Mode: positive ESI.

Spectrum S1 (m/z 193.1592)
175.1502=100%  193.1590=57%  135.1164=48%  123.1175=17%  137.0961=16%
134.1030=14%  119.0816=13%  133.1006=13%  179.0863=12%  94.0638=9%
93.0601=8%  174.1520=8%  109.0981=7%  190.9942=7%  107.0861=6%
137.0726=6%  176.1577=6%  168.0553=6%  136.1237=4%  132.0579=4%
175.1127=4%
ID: C13H21O+; most likely C13H20O as [M+H]+. No structure assigned. tR 3.7 min.

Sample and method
Species: Homo sapiens
Mass spectrometer: maXis
Preparation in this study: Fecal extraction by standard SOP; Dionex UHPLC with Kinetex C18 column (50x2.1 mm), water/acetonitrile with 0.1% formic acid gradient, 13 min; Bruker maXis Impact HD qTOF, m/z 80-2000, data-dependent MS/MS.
Run details: material: feces
Data set: Danone fermentation study
MassIVE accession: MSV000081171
